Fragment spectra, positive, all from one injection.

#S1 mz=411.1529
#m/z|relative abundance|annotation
144.079|287|
146.062|287|
157.071|224|
159.119|194|
164.067|529|
165.082|184|
165.091|171|C10H13O2+
169.106|155|
188.069|637|C11H10NO2+
207.115|206|
240.062|171|C11H12O6+•
249.166|164|
250.109|153|C13H16NO4+
274.110|167|C18H14N2O+•
291.112|188|C18H15N2O2+
300.213|159|
337.119|999|C19H17N2O4+ loss of C3H6O2
338.120|348|
345.179|202|
351.132|762|C20H19N2O4+ loss of C2H4O2
352.129|169|C21H20O5+•
394.259|326|
Assignment: Composition C22H23N2O6+; not identified further. A better scan would help confirm this. RT 6.1 min.

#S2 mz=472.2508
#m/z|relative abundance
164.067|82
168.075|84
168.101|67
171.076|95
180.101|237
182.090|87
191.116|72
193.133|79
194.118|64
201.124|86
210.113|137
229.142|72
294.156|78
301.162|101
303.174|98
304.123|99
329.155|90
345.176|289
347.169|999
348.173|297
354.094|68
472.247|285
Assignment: No confident match or formula. RT 4.6 min.

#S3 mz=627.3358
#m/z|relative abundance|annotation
136.075|207|C8H10NO+
166.085|294|C7H10N4O+•
180.101|781|C10H14NO2+
182.080|445|C9H12NO3+
303.165|182|C12H23N4O5+
305.187|482|C17H25N2O3+
314.159|468|C15H24NO6+
329.149|207|C18H21N2O4+
343.162|522|
344.169|736|C16H26NO7+
361.167|235|
440.215|210|
468.244|794|C23H36N2O8+•
469.254|376|C23H37N2O8+
484.242|806|C26H34N3O6+
485.244|315|
591.315|225|C33H43N4O6+ loss of 2 H2O
609.326|999|C33H45N4O7+ loss of H2O
610.325|387|
624.034|338|
625.314|288|
627.335|261|precursor
Assignment: Tentative composition C33H47N4O8+. RT 4.4 min.

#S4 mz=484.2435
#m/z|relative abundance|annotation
126.092|76|
152.070|116|C8H10NO2+
164.069|56|C9H10NO2+
166.085|105|C9H12NO2+
168.102|65|C9H14NO2+
169.099|52|
176.071|84|C10H10NO2+
180.101|270|C10H14NO2+
194.082|140|C10H12NO3+
196.095|54|C10H14NO3+
271.093|61|C11H15N2O6+
271.143|120|C16H19N2O2+
275.173|53|
299.140|88|C17H19N2O3+
331.164|422|C18H23N2O4+
332.166|104|
341.150|51|C19H21N2O4+
345.184|52|C24H25O2+
346.148|64|
359.159|999|C19H23N2O5+
360.161|247|
361.171|101|
Assignment: Tentative composition C26H34N3O6+. RT 5.7 min.

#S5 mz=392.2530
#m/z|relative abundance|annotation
120.081|999|C8H10N+
121.087|118|
126.092|90|C7H12NO+
146.056|84|C4H8N3O3+
149.025|89|
156.099|104|
180.102|945|C10H14NO2+
181.106|163|
200.108|132|
206.079|96|
211.111|89|C15H15O+
222.115|89|
233.163|441|C14H21N2O+
249.083|129|
258.022|84|
262.155|114|C14H20N3O2+
271.115|90|
274.104|92|
286.026|153|
331.128|92|
346.214|116|
390.203|87|
Assignment: Likely formula C21H33N3O4 ([M+H]+, ion C21H34N3O4+). RT 4.7 min.
Chance of each structure for C21H33N3O4 [M+H]+: Phe-Leu-Leu, CC(C)CC(NC(=O)C(CC(C)C)NC(=O)C(N)Cc1ccccc1)C(=O)O: 15%; Ile-Phe-Leu, CCC(C)C(N)C(=O)NC(Cc1ccccc1)C(=O)NC(CC(C)C)C(=O)O: 6%; Phe-Ile-Ile, CCC(C)C(NC(=O)C(NC(=O)C(N)Cc1ccccc1)C(C)CC)C(=O)O: 6%; Phe-Leu-Ile, CCC(C)C(NC(=O)C(CC(C)C)NC(=O)C(N)Cc1ccccc1)C(=O)O: 6%; Leu-Phe-Leu, CC(C)CC(N)C(=O)NC(Cc1ccccc1)C(=O)NC(CC(C)C)C(=O)O: 6%; something else: 61%

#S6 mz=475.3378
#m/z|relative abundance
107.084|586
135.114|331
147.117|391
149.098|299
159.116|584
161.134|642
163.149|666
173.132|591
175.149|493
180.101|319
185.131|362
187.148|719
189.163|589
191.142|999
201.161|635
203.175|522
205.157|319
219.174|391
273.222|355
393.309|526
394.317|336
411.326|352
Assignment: Tentative composition C29H47O5+. A better scan would help confirm this. RT 6.8 min.

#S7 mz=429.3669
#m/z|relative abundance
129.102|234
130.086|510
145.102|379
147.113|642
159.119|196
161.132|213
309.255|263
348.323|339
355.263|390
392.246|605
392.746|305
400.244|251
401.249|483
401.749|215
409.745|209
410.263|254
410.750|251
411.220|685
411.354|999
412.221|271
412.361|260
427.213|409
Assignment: Tentative composition C24H49N2O4+. Some main peaks are unassigned, so the spectrum may be mixed. RT 7.5 min.

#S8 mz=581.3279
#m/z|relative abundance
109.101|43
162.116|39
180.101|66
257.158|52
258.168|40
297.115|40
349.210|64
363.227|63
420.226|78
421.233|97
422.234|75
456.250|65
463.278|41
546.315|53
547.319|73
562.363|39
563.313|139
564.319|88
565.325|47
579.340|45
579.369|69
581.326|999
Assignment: By mass alone: 109.101 C8H13+. RT 7.2 min.

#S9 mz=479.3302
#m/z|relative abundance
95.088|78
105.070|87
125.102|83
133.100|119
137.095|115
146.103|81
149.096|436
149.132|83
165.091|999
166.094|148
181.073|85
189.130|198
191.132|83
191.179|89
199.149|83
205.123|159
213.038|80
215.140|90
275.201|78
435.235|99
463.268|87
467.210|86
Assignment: By mass alone: 149.132 C11H17+, 105.070 C8H9+. RT 7.8 min.

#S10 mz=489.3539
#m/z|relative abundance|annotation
119.085|269|C9H11+
133.102|240|C10H13+
145.100|227|C11H13+
147.115|252|
159.119|409|
161.133|308|
173.131|343|
175.146|197|
177.163|315|C13H21+
180.103|225|
187.147|353|C14H19+
189.164|631|C14H21+
190.166|269|
201.164|792|C15H21+
203.175|180|
205.156|999|
219.173|398|C15H23O+
407.328|668|C29H43O+ loss of CH6O4
425.338|371|C29H45O2+ loss of CH2O2 + H2O
426.340|238|
453.335|350|C30H45O3+ loss of 2 H2O
487.286|316|
Assignment: Composition C30H49O5+; not identified further. Likely class: Prenol lipids. RT 7.1 min.

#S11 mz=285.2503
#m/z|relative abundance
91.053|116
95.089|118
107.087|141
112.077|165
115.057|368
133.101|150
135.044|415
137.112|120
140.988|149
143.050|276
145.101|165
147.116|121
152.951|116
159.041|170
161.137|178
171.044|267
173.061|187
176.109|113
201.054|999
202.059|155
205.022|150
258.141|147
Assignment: Not annotated. RT 7.8 min.

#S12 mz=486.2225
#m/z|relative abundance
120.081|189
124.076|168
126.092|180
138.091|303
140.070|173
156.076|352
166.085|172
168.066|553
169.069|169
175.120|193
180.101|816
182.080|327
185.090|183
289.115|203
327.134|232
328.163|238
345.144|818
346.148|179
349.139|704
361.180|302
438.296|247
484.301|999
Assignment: By mass alone: 126.092 C7H12NO+, 124.076 C7H10NO+, 120.081 C8H10N+. Possible markers: 120.081 (phenylalanine immonium). RT 4.7 min.

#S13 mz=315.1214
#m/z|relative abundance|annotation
105.070|294|C8H9+
107.049|303|C7H7O+
108.053|103|
123.044|532|C7H7O2+
133.065|999|C9H9O+
134.067|138|
141.089|98|
145.066|459|C10H9O+
146.067|79|
149.062|113|
157.070|83|
159.078|163|
162.060|103|
165.053|166|C9H9O3+
175.075|134|C11H11O2+
180.101|106|
205.053|82|
249.090|101|C17H13O2+ loss of CH6O3
256.073|91|
268.105|89|
279.100|162|C18H15O3+ loss of 2 H2O
297.107|78|
Assignment: Likely formula C18H18O5 ([M+H]+, ion C18H19O5+). RT 4.8 min.
Chance of each structure for C18H18O5 [M+H]+: 5-Hydroxyenterolactone, O=C1OCC(Cc2cccc(O)c2)C1Cc1cc(O)cc(O)c1: 21%; 4'-Hydroxyenterolactone, O=C1OCC(Cc2ccc(O)c(O)c2)C1Cc1cccc(O)c1: 10%; 4-Hydroxyenterolactone, O=C1OCC(Cc2cccc(O)c2)C1Cc1ccc(O)c(O)c1: 8%; 2-Hydroxyenterolactone, O=C1OCC(Cc2cccc(O)c2)C1Cc1cccc(O)c1O: 4%; 6-Hydroxyenterolactone, O=C1OCC(Cc2cccc(O)c2)C1Cc1cc(O)ccc1O: 4%; something else: 53%

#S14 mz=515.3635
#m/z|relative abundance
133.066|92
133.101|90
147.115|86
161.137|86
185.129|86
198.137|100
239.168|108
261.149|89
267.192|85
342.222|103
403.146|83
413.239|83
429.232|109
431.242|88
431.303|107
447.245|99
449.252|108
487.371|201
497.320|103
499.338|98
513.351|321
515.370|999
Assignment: Neutral losses: CO to 487.371. By mass alone: 133.101 C10H13+. RT 7.8 min.

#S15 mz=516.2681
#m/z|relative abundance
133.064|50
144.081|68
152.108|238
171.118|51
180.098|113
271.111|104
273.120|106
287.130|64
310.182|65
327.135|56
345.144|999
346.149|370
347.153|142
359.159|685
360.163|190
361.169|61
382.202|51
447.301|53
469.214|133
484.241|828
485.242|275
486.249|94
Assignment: Neutral losses: CH4O to 484.241. By mass alone: 152.108 C9H14NO+, 144.081 C10H10N+. RT 6.4 min.

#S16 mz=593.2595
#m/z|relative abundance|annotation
126.091|35|
136.111|18|
168.103|18|
180.102|999|C10H14NO2+
181.105|23|
299.141|21|
301.157|15|
303.168|76|
304.173|17|
305.184|72|
308.124|443|C17H19NNaO3+
309.127|99|
310.136|22|
326.134|51|C17H21NNaO4+
344.171|27|
345.178|95|
346.182|24|
470.262|165|
471.271|34|
472.246|17|
591.342|20|
591.359|25|
Assignment: Composition C34H38N2NaO6+; not identified further. A better scan would help confirm this. RT 7.2 min.
Chance of each structure for C17H19NO3 [2M+Na]+: Piperine, O=C(C=CC=Cc1ccc2c(c1)OCO2)N1CCCCC1: 30%; something else: 70%

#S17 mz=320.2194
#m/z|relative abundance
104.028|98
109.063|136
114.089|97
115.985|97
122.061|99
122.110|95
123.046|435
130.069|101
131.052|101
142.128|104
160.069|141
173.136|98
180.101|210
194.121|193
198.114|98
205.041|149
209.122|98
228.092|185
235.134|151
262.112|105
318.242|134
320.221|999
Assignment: Tentative composition C19H30NO3+. A better scan would help confirm this. Some main peaks are unassigned, so the spectrum may be mixed. RT 7.0 min.

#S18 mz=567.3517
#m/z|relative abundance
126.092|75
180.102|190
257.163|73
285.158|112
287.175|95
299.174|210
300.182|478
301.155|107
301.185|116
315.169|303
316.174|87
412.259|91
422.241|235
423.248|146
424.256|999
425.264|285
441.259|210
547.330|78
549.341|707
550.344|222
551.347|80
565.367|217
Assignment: Neutral losses: H2O to 549.341. Formula candidates: C32H47N4O5+ (87% of fragment height). RT 5.8 min.

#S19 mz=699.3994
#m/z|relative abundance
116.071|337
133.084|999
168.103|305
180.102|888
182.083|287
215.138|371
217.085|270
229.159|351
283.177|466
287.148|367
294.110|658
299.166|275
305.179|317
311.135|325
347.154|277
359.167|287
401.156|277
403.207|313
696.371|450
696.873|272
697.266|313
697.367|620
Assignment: By mass alone: 168.103 C9H14NO2+, 116.071 C5H10NO2+. RT 4.9 min.

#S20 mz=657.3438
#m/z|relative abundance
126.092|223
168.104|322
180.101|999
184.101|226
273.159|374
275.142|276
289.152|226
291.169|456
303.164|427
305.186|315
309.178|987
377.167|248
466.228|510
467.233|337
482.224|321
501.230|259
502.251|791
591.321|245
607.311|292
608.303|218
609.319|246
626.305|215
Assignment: Neutral losses: CH5N to 626.305. By mass alone: 126.092 C7H12NO+. RT 6.1 min.

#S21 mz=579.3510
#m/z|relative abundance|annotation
180.102|151|C10H14NO2+
255.151|112|
271.151|58|
289.150|69|C11H21N4O5+
299.172|106|
300.179|239|C15H26NO5+
301.154|76|C17H21N2O3+
301.181|55|
329.184|310|
394.212|99|C23H28N3O3+
422.241|999|C25H32N3O3+
423.247|621|
424.255|452|
425.261|144|
436.174|104|
455.278|150|C28H39O5+
456.279|82|
547.328|382|C32H43N4O4+ loss of CH4O
548.325|157|
549.341|170|C32H45N4O4+ loss of CH2O
577.328|99|
579.353|104|precursor
Assignment: Tentative composition C33H47N4O5+. RT 6.0 min.

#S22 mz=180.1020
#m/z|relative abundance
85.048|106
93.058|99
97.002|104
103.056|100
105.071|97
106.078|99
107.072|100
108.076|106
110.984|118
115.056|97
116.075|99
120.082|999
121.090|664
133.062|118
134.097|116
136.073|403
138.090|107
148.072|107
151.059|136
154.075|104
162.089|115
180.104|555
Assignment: Neutral losses: CH2O2 to 134.097, C2H4O2 to 120.082. By mass alone: 134.097 C9H12N+, 120.082 C8H10N+, 105.071 C8H9+. Possible markers: 120.082 (phenylalanine immonium). RT 4.5 min.

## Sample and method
Sample origin: Homo sapiens
Mass spectrometer: maXis
Study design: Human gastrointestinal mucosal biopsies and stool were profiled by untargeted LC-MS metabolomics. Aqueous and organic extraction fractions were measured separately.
Method: aqueous extract, maXis
Material: gastrointestinal mucosal biopsy or stool
Dataset: Human dataset
Keywords: Human, Gastrointestinal tract
